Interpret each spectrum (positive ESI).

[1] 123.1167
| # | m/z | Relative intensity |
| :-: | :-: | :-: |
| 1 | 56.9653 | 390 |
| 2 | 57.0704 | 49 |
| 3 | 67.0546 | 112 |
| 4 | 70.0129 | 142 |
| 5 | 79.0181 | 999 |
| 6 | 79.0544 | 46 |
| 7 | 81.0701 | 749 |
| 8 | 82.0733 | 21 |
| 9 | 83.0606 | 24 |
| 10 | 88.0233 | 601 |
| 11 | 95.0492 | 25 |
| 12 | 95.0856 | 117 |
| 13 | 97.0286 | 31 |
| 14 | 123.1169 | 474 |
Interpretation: Best ion formula, uncertain: C9H15+. Some main peaks are unassigned, so the spectrum may be mixed. tR 4.0 min.

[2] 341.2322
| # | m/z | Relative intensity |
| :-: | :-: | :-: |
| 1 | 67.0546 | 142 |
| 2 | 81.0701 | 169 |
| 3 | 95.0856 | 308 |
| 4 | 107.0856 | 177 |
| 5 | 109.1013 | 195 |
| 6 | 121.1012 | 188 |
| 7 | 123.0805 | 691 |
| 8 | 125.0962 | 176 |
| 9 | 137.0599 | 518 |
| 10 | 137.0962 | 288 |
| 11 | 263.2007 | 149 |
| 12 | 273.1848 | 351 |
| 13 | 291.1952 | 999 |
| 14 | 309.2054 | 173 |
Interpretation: Best ion formula, uncertain: C19H33O5+. This scan alone may not settle the call. Estimated probability 0.83. tR 4.0 min.
Annotated peaks: 67.0546 = C5H7+; 81.0701 = C6H9+; 95.0856 = C7H11+; 107.0856 = C8H11+; 109.1013 = C8H13+; 123.0805 = C8H11O+; 125.0962 = C8H13O+; 137.0599 = C8H9O2+; 137.0962 = C9H13O+; 263.2007 = C17H27O2+ (C2H6O3 lost); 273.1848 = C18H25O2+ (CH8O3 lost); 291.1952 = C18H27O3+ (CH6O2 lost); 309.2054 = C18H29O4+ (CH4O lost)

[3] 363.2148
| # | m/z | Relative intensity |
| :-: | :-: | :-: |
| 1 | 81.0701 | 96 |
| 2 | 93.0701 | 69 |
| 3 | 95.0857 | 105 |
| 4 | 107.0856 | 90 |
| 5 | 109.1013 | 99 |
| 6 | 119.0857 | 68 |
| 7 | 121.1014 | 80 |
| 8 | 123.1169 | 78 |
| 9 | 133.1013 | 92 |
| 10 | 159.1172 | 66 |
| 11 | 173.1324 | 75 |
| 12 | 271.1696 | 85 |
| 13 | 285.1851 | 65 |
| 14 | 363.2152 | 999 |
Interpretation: Best ion formula, uncertain: C21H31O5+. This scan alone may not settle the call. Estimated probability 0.82. tR 4.0 min.
Annotated peaks: 81.0701 = C6H9+; 93.0701 = C7H9+; 95.0857 = C7H11+; 107.0856 = C8H11+; 109.1013 = C8H13+; 119.0857 = C9H11+; 123.1169 = C9H15+; 173.1324 = C13H17+; 271.1696 = C18H23O2+ (C3H8O3 lost); 285.1851 = C19H25O2+ (C2H6O3 lost); 363.2152 = C21H31O5+ (precursor)

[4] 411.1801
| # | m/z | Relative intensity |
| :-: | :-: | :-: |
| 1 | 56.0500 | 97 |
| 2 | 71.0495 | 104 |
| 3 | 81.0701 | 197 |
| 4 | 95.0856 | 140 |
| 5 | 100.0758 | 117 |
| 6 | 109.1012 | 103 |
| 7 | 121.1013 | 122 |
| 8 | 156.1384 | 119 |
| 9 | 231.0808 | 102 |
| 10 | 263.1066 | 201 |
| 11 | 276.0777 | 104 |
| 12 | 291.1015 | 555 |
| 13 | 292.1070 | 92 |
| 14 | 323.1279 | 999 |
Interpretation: Ion C24H27O6+, likely [M+H]+ of C24H26O6; structure open. Estimated probability 0.74. tR 4.0 min.
Annotated peaks: 71.0495 = C4H7O+; 81.0701 = C6H9+; 95.0856 = C7H11+; 109.1012 = C8H13+; 231.0808 = C17H11O+; 263.1066 = C18H15O2+; 276.0777 = C18H12O3+•; 291.1015 = C19H15O3+; 323.1279 = C20H19O4+ (C4H8O2 lost)

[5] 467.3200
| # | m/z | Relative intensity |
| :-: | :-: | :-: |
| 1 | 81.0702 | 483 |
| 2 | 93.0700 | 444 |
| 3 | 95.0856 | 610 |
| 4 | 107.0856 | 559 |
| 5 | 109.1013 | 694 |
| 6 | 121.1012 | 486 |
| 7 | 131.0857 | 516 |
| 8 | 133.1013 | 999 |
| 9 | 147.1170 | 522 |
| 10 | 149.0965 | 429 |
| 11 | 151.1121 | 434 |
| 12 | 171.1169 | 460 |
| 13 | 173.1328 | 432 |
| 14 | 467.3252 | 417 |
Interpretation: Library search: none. Ranked ion formulas (unconfirmed): C23H47O9+ (96% of fragment height); C27H47O4S+ (96% of fragment height). The first would be C23H46O9 as [M+H]+. Under C23H47O9+: main product ions: 173.1328 C13H17+, 171.1169 C13H15+, 151.1121 C10H15O+, 149.0965 C10H13O+, 109.1013 C8H13+, 107.0856 C8H11+, 95.0856 C7H11+, 93.0700 C7H9+, 81.0702 C6H9+. tR 4.0 min.

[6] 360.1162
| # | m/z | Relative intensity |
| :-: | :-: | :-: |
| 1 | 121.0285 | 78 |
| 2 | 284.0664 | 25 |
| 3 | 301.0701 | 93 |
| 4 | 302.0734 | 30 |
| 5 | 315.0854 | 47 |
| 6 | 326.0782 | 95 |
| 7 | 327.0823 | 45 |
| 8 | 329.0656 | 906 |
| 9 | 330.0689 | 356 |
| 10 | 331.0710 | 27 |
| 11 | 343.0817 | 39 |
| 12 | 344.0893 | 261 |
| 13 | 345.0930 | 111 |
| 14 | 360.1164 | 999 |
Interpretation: Best ion formula, uncertain: C15H17F3N3O4+. tR 4.0 min.

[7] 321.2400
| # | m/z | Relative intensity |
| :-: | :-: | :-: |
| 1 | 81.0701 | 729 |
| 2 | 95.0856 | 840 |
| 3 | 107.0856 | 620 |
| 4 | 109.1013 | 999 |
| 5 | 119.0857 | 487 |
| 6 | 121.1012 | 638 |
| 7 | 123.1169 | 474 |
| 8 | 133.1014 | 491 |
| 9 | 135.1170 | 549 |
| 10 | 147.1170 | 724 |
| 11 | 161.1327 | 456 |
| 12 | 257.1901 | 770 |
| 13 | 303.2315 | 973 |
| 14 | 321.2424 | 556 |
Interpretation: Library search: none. No formula scored well. By mass alone: 123.1169 C9H15+, 119.0857 C9H11+, 109.1013 C8H13+, 107.0856 C8H11+, 95.0856 C7H11+, 81.0701 C6H9+. tR 4.0 min.

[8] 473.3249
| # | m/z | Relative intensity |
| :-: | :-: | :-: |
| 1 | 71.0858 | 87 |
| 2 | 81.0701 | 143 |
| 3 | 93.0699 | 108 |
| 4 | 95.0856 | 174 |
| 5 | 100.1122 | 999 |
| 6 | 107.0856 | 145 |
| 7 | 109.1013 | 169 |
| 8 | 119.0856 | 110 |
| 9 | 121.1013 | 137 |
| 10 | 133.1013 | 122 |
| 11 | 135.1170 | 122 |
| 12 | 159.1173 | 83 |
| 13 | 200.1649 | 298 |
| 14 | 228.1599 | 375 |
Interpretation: Best ion formula, uncertain: C27H46NaO5+. This ion alone may not settle the call. Some main peaks are unassigned, so the spectrum may be mixed. tR 4.1 min.

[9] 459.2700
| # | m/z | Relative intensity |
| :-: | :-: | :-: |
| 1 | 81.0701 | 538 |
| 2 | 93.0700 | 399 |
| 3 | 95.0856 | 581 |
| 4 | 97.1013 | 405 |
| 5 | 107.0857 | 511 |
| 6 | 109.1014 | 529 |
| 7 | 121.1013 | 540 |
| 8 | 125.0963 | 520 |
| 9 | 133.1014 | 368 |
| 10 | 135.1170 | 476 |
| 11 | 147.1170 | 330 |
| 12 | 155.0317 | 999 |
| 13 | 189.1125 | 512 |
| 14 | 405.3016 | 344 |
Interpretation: Best ion formula, uncertain: C20H44O9P+. This ion alone may not settle the call. Estimated probability 0.83. tR 4.1 min.
Annotated peaks: 81.0701 = C6H9+; 93.0700 = C7H9+; 95.0856 = C7H11+; 97.1013 = C7H13+; 107.0857 = C8H11+; 109.1014 = C8H13+; 125.0963 = C8H13O+; 135.1170 = C10H15+; 189.1125 = C9H17O4+

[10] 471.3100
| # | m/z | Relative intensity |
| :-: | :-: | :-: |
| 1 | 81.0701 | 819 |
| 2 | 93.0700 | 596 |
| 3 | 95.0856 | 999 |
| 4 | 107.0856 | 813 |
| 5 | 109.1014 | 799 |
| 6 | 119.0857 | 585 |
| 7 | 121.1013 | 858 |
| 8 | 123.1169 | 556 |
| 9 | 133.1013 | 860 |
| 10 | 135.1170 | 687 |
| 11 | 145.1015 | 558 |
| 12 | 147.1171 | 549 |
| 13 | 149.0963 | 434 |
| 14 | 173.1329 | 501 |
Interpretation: Composition C29H43O5+; not identified further. This scan alone may not settle the call. Estimated probability 0.94. tR 4.1 min.
Annotated peaks: 81.0701 = C6H9+; 93.0700 = C7H9+; 95.0856 = C7H11+; 107.0856 = C8H11+; 109.1014 = C8H13+; 119.0857 = C9H11+; 123.1169 = C9H15+; 135.1170 = C10H15+; 149.0963 = C10H13O+; 173.1329 = C13H17+

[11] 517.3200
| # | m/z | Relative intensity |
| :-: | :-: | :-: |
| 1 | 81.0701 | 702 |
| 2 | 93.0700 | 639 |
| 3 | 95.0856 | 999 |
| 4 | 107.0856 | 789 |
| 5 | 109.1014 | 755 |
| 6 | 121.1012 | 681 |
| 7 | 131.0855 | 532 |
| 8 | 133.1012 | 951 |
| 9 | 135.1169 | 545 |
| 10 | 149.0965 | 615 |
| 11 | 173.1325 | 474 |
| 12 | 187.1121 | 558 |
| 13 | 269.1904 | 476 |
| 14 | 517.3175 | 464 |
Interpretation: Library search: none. No formula scored well. By mass alone: 173.1325 C13H17+, 149.0965 C10H13O+, 135.1169 C10H15+, 109.1014 C8H13+, 107.0856 C8H11+, 95.0856 C7H11+, 93.0700 C7H9+, 81.0701 C6H9+. tR 4.1 min.

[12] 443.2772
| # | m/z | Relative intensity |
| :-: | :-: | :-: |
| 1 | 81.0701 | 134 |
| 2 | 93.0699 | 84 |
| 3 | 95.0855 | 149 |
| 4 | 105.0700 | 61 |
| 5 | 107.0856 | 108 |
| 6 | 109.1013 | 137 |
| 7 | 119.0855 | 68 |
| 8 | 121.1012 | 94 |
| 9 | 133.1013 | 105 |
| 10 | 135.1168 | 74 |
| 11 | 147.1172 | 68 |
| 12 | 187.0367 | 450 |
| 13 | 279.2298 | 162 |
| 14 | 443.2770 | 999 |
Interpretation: Ion C25H40NaO5+, likely [M+Na]+ of C25H40O5; structure open. Estimated probability 0.84. tR 4.1 min.
Annotated peaks: 81.0701 = C6H9+; 93.0699 = C7H9+; 95.0855 = C7H11+; 105.0700 = C8H9+; 107.0856 = C8H11+; 109.1013 = C8H13+; 119.0855 = C9H11+; 135.1168 = C10H15+; 187.0367 = C9H8NaO3+; 279.2298 = C16H32NaO2+; 443.2770 = C25H40NaO5+ (precursor)

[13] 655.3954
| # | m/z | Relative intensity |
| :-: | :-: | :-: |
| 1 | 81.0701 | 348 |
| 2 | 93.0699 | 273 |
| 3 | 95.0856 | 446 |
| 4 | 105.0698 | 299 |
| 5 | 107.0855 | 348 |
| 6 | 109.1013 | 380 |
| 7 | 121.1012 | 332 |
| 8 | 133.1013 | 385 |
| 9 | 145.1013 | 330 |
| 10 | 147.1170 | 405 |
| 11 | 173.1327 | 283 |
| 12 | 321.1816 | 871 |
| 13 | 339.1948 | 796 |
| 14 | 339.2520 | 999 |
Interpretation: Best ion formula, uncertain: C40H56NaO6+. This scan alone may not settle the call. Estimated probability 0.74. tR 4.1 min.
Annotated peaks: 81.0701 = C6H9+; 93.0699 = C7H9+; 95.0856 = C7H11+; 105.0698 = C8H9+; 107.0855 = C8H11+; 109.1013 = C8H13+; 173.1327 = C13H17+; 321.1816 = C20H26NaO2+

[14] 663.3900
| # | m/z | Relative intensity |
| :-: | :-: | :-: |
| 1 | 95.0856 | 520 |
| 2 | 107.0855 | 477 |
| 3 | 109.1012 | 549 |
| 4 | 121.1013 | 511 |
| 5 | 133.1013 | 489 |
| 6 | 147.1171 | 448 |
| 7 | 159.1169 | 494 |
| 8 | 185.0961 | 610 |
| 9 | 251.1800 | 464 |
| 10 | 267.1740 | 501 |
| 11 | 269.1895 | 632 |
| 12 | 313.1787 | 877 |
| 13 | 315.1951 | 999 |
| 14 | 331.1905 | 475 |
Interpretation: Best ion formula, uncertain: C38H56NaO8+. This ion alone may not settle the call. Estimated probability 0.52. tR 4.2 min.
Annotated peaks: 95.0856 = C7H11+; 107.0855 = C8H11+; 109.1012 = C8H13+; 185.0961 = C13H13O+; 251.1800 = C19H23+; 267.1740 = C19H23O+; 269.1895 = C19H25O+; 315.1951 = C20H27O3+; 331.1905 = C20H27O4+

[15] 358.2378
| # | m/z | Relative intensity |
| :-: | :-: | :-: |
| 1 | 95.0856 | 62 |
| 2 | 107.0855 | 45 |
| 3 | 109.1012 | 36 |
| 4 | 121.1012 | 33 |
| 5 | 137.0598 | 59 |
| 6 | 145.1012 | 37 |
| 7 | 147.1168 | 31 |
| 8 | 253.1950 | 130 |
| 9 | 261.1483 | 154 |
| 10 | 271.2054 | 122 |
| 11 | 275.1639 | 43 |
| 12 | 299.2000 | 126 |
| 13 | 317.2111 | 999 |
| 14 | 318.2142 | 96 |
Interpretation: Best ion formula, uncertain: C22H32NO3+. This ion alone may not settle the call. Estimated probability 0.72. tR 4.2 min.
Annotated peaks: 95.0856 = C7H11+; 107.0855 = C8H11+; 137.0598 = C8H9O2+; 253.1950 = C19H25+; 261.1483 = C16H21O3+ (C6H11N lost); 271.2054 = C19H27O+ (C3H5NO2 lost); 275.1639 = C17H23O3+ (C5H9N lost); 299.2000 = C20H27O2+ (C2H5NO lost); 317.2111 = C20H29O3+ (C2H3N lost)

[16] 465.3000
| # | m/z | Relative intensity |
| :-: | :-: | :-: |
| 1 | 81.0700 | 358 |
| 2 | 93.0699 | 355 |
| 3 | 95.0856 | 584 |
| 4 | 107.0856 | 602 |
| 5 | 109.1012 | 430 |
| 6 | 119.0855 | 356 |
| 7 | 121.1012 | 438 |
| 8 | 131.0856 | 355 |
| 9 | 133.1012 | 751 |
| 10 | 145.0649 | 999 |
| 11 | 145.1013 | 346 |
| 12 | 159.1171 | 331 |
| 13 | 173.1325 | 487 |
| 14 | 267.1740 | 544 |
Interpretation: Best ion formula, uncertain: C28H42NaO4+. This ion alone may not settle the call. Estimated probability 0.64. tR 4.2 min.
Annotated peaks: 81.0700 = C6H9+; 93.0699 = C7H9+; 95.0856 = C7H11+; 107.0856 = C8H11+; 109.1012 = C8H13+; 119.0855 = C9H11+; 145.0649 = C10H9O+; 173.1325 = C13H17+; 267.1740 = C19H23O+

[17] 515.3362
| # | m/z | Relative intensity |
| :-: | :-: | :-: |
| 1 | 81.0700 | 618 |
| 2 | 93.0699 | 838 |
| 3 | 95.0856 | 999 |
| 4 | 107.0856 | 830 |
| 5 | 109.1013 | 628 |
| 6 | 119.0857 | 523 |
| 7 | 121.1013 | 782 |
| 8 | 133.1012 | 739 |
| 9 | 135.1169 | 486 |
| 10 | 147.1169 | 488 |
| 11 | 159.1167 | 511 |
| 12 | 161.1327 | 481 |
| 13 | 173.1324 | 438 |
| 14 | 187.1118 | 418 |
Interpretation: Best ion formula, uncertain: C29H48NaO6+. This ion alone may not settle the call. Estimated probability 0.61. tR 4.2 min.
Annotated peaks: 81.0700 = C6H9+; 93.0699 = C7H9+; 95.0856 = C7H11+; 107.0856 = C8H11+; 109.1013 = C8H13+; 119.0857 = C9H11+; 135.1169 = C10H15+; 161.1327 = C12H17+; 173.1324 = C13H17+; 187.1118 = C13H15O+

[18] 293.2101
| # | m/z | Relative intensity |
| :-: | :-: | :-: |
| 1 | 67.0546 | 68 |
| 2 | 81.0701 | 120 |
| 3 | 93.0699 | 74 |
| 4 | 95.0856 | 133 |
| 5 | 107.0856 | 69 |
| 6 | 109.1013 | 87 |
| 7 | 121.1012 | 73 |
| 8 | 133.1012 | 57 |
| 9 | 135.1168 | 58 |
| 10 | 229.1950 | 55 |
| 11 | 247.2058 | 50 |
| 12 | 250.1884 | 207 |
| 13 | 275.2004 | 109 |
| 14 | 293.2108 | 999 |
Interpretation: Composition C18H29O3+; not identified further. Estimated probability 0.99. tR 4.2 min.
Annotated peaks: 67.0546 = C5H7+; 81.0701 = C6H9+; 93.0699 = C7H9+; 95.0856 = C7H11+; 107.0856 = C8H11+; 109.1013 = C8H13+; 135.1168 = C10H15+; 229.1950 = C17H25+ (CH2O2 + H2O lost); 247.2058 = C17H27O+ (CH2O2 lost); 275.2004 = C18H27O2+ (H2O lost); 293.2108 = C18H29O3+ (precursor)

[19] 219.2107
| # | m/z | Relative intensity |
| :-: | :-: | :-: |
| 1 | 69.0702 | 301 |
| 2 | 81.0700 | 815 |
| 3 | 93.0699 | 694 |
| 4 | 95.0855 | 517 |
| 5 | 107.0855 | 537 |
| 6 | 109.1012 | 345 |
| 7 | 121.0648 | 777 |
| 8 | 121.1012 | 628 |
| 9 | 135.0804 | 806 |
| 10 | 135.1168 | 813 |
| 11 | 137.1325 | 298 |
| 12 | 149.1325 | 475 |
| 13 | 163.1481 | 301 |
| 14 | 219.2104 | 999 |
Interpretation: Composition C16H27+; not identified further. This scan alone may not settle the call. Estimated probability 0.98. tR 4.3 min.
Annotated peaks: 69.0702 = C5H9+; 81.0700 = C6H9+; 93.0699 = C7H9+; 95.0855 = C7H11+; 107.0855 = C8H11+; 109.1012 = C8H13+; 135.1168 = C10H15+ (C6H12 lost); 137.1325 = C10H17+ (C6H10 lost); 149.1325 = C11H17+ (C5H10 lost); 163.1481 = C12H19+ (C4H8 lost); 219.2104 = C16H27+ (precursor)

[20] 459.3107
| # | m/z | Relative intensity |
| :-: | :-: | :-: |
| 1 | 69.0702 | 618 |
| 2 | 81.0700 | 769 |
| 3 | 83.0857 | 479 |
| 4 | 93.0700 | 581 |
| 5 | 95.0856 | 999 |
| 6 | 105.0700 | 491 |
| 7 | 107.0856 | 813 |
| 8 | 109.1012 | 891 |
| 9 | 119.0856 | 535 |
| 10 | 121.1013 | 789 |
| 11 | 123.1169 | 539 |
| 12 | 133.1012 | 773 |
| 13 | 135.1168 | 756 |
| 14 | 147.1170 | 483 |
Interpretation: Composition C28H43O5+; not identified further. This scan alone may not settle the call. Estimated probability 0.97. tR 4.3 min.
Annotated peaks: 69.0702 = C5H9+; 81.0700 = C6H9+; 83.0857 = C6H11+; 93.0700 = C7H9+; 95.0856 = C7H11+; 105.0700 = C8H9+; 107.0856 = C8H11+; 109.1012 = C8H13+; 119.0856 = C9H11+; 123.1169 = C9H15+; 135.1168 = C10H15+

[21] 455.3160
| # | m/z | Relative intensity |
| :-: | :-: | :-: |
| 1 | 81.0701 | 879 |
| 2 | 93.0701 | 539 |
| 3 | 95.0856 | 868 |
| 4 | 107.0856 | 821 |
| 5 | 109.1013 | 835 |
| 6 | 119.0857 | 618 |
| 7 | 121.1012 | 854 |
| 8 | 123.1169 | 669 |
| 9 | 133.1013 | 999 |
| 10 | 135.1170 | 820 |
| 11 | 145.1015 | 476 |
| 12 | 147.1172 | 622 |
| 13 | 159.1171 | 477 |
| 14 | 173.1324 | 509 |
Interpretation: Ion C27H44NaO4+, likely [M+Na]+ of C27H44O4; structure open. Estimated probability 0.71. tR 4.3 min.
Chance of each structure for C27H44O4 [M+Na]+: Calcitetrol, C=C1C(=CC=C2CCCC3(C)C2CCC3C(C)CCC(O)C(C)(C)O)CC(O)CC1O: 0.47; something else: 0.53
Annotated peaks: 81.0701 = C6H9+; 93.0701 = C7H9+; 95.0856 = C7H11+; 107.0856 = C8H11+; 109.1013 = C8H13+; 119.0857 = C9H11+; 123.1169 = C9H15+; 135.1170 = C10H15+; 173.1324 = C13H17+

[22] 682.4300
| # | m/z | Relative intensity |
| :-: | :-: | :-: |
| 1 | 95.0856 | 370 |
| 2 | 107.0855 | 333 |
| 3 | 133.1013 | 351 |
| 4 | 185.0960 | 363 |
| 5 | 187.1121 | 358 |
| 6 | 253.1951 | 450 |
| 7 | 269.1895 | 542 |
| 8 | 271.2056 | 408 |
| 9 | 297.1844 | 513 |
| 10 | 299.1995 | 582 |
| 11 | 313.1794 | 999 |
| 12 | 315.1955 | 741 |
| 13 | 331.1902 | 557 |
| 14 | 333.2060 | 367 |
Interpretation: Ion C40H60NO8+, likely [M+NH4]+ of C40H56O8; structure open. Estimated probability 0.79. tR 4.3 min.
Annotated peaks: 95.0856 = C7H11+; 107.0855 = C8H11+; 185.0960 = C13H13O+; 187.1121 = C13H15O+; 253.1951 = C19H25+; 269.1895 = C19H25O+; 271.2056 = C19H27O+; 297.1844 = C20H25O2+; 299.1995 = C20H27O2+; 313.1794 = C20H25O3+; 315.1955 = C20H27O3+; 331.1902 = C20H27O4+; 333.2060 = C20H29O4+

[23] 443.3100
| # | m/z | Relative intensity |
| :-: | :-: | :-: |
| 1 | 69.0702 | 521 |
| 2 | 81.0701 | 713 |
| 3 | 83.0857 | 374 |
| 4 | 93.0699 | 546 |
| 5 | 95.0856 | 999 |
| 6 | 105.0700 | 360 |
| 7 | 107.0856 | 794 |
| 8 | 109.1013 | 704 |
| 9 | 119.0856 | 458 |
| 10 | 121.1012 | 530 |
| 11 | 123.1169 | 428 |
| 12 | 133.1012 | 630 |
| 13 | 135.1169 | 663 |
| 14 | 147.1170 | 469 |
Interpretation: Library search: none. Ranked ion formulas (unconfirmed): C23H43N2O6+ (100% of fragment height). By mass alone: 135.1169 C10H15+, 123.1169 C9H15+, 119.0856 C9H11+, 109.1013 C8H13+, 107.0856 C8H11+, 105.0700 C8H9+, 95.0856 C7H11+, 93.0699 C7H9+, 83.0857 C6H11+, 81.0701 C6H9+, 69.0702 C5H9+. tR 4.3 min.

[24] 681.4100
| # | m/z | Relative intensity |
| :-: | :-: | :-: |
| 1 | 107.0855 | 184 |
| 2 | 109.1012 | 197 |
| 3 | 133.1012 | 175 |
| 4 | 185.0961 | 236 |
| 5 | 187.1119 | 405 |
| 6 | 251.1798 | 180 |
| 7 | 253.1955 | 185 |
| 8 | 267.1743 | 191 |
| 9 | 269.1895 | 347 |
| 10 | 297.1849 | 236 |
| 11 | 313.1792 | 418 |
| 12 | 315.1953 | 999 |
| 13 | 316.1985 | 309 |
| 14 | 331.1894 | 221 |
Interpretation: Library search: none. No formula scored well. By mass alone: 109.1012 C8H13+, 107.0855 C8H11+. tR 4.3 min.

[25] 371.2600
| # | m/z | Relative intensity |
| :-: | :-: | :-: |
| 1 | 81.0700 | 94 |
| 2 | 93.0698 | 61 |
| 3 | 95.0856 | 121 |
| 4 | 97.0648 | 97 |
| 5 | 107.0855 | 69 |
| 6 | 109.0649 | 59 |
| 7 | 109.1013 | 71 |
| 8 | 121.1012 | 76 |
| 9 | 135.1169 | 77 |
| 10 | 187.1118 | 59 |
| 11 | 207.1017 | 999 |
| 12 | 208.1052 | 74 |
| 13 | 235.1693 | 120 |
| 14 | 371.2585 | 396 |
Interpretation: Tentatively 3-oxochola-4,6-dien-24-oate, CC(CCC(=O)O)C1CCC2C3C=CC4=CC(=O)CCC4(C)C3CCC12C or a related isomer (C24H34O3, [M+H]+). This scan alone may not settle the call. Estimated probability 0.52. tR 4.3 min.
Chance of each structure for C24H34O3 [M+H]+: 3-oxochola-4,6-dien-24-oate, CC(CCC(=O)O)C1CCC2C3C=CC4=CC(=O)CCC4(C)C3CCC12C: 0.35; CC(CCC(=O)O)C1CCC2C3C=CC4=CCCC(=O)C4(C)C3CCC12C: 0.07; CC(CC(=O)O)C1CCC2C3C=CC4=CC(=O)CC(C)C4(C)C3CCC12C: 0.04; something else: 0.54
Annotated peaks: 81.0700 = C6H9+; 93.0698 = C7H9+; 95.0856 = C7H11+; 97.0648 = C6H9O+; 107.0855 = C8H11+; 109.0649 = C7H9O+; 109.1013 = C8H13+; 135.1169 = C10H15+; 187.1118 = C13H15O+; 207.1017 = C12H15O3+; 235.1693 = C15H23O2+; 371.2585 = C24H35O3+ (precursor)

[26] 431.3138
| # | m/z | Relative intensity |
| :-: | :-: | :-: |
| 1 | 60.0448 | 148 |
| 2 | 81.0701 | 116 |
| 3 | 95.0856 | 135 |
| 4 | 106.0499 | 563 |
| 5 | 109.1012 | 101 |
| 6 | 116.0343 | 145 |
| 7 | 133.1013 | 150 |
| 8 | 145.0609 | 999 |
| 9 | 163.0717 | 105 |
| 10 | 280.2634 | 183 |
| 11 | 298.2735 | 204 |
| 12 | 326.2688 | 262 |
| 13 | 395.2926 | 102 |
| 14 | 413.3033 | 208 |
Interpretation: Best ion formula, uncertain: C27H43O4+. This scan alone may not settle the call. Some main peaks are unassigned, so the spectrum may be mixed. tR 4.3 min.

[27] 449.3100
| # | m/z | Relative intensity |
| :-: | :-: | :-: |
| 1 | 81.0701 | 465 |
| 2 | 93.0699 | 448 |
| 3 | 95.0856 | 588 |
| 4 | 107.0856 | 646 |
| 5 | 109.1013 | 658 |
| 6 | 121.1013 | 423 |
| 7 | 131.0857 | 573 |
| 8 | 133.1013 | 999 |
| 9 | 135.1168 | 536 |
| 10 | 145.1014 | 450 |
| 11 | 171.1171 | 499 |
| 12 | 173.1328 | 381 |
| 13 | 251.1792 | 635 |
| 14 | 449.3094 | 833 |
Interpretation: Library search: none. Ranked ion formulas (unconfirmed): C23H45O8+ (86% of fragment height). The first would be C23H44O8 as [M+H]+. Under C23H45O8+: main product ions: 173.1328 C13H17+, 171.1171 C13H15+, 135.1168 C10H15+, 109.1013 C8H13+, 107.0856 C8H11+, 95.0856 C7H11+, 93.0699 C7H9+, 81.0701 C6H9+. tR 4.3 min.

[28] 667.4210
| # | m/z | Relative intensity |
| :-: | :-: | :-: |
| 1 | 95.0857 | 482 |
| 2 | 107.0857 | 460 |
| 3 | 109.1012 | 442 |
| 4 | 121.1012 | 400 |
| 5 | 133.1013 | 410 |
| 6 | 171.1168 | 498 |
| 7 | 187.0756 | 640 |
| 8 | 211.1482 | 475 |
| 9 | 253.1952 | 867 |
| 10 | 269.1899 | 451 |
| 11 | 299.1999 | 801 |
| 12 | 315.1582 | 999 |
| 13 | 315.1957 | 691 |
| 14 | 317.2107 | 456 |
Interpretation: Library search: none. Ranked ion formulas (unconfirmed): C40H59O8+ (100% of fragment height). The first would be C40H58O8 as [M+H]+. Under C40H59O8+: fragments: 317.2107 C20H29O3+, 315.1957 C20H27O3+, 315.1582 C19H23O4+, 299.1999 C20H27O2+, 269.1899 C19H25O+, 253.1952 C19H25+, 211.1482 C16H19+, 187.0756 C12H11O2+, 171.1168 C13H15+, 109.1012 C8H13+, 107.0857 C8H11+, 95.0857 C7H11+. tR 4.4 min.

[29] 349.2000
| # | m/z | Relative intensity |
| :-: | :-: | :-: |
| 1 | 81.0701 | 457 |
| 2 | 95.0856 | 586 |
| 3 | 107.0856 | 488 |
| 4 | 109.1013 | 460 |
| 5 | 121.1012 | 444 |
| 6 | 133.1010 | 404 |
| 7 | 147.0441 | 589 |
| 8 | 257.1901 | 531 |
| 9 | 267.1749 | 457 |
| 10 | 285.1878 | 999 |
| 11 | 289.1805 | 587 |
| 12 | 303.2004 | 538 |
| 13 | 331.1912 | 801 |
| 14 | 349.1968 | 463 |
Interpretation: Ion C20H29O5+, likely [M+H]+ of C20H28O5; structure open. Estimated probability 0.91. tR 4.4 min.
Chance of each structure for C20H28O5 [M+H]+: Gibberellin A14, C=C1CC23CC1CCC2C1(C)CCC(O)C(C)(C(=O)O)C1C3C(=O)O: 0.22; something else: 0.78
Annotated peaks: 81.0701 = C6H9+; 95.0856 = C7H11+; 107.0856 = C8H11+; 109.1013 = C8H13+; 147.0441 = C9H7O2+; 257.1901 = C18H25O+ (C2H4O4 lost); 267.1749 = C19H23O+ (CH6O4 lost); 289.1805 = C18H25O3+ (C2H4O2 lost); 331.1912 = C20H27O4+ (H2O lost)

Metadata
Source given for the study: environmental samples
Acquired on: Q Exactive
Preparation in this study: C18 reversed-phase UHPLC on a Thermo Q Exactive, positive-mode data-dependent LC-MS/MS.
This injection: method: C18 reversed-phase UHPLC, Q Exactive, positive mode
Project: EMP 500 Metabolomics
